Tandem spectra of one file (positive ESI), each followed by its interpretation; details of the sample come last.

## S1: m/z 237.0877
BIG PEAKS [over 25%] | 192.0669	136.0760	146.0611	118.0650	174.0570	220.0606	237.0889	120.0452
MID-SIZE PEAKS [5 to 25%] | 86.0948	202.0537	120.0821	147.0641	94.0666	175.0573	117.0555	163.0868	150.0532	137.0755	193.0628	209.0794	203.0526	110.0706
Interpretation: Probably not a sample metabolite as such: calcium adduct ion, CaC7H19NO5+. Estimated probability 0.56. Retention time: 33 s.

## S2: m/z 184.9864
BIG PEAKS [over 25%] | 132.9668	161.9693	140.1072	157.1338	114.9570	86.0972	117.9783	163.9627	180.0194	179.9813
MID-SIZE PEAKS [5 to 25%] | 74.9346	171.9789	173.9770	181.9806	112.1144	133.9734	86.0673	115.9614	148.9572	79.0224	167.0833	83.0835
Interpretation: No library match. No confident formula. Retention time: 389 s.

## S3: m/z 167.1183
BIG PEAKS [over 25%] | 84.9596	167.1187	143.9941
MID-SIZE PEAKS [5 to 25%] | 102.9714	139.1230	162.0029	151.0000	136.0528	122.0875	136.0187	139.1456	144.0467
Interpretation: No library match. No confident formula. Losses from the precursor: CO to 139.1230. Fragments with one fitting formula: 139.1230 C8H15N2+. Retention time: 305 s.

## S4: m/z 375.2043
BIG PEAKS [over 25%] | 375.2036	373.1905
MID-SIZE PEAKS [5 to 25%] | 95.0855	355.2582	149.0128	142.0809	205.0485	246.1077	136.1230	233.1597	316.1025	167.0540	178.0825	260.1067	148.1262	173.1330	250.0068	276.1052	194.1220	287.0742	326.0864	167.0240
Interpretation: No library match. No confident formula. Fragments with one fitting formula: 173.1330 C13H17+, 95.0855 C7H11+. Retention time: 196 s.

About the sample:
Species named by the depositors: Homo sapiens
Acquired on: maXis
Study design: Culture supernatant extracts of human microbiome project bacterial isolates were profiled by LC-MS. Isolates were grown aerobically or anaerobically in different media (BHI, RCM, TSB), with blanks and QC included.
Setting: anaerobic
Material: culture supernatant
Medium: reinforced clostridial medium
Extract: SPE, 100% methanol elution
Method: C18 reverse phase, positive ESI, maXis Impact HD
Strain: Parabacteroides merdae CL09T00C40
Project: HMP cultures full set
Keywords: bacteria, cultures, gut
